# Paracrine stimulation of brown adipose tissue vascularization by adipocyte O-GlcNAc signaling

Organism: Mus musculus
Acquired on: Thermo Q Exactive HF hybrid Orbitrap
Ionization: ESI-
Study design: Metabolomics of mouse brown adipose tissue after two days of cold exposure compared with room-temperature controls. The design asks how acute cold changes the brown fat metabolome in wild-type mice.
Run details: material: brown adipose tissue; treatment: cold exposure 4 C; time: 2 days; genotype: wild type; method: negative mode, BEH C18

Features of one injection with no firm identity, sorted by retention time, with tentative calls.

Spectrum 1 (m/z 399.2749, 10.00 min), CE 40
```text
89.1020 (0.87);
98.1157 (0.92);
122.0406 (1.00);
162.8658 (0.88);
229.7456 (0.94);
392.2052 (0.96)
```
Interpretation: The ion is C22H39O6-. Another ion of the same compound would help confirm this. Some main peaks are unassigned, so the spectrum may be mixed.

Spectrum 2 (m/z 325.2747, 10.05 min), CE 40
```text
59.0138 (1.00) [C2H3O2-];
170.0043 (0.03);
183.0122 (0.76);
184.0208 (0.04);
197.0277 (0.05);
325.2747 (0.81) [C20H37O3- (precursor)]
```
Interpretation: Likely formula C20H38O3 ([M-H]-, ion C20H37O3-). (p = 0.82)

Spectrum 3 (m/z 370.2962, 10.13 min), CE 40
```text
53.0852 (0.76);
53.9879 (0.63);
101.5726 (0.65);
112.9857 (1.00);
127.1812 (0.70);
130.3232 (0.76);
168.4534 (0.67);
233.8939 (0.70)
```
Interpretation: Best ion formula, uncertain: C21H40NO4-. Some main peaks are unassigned, so the spectrum may be mixed.
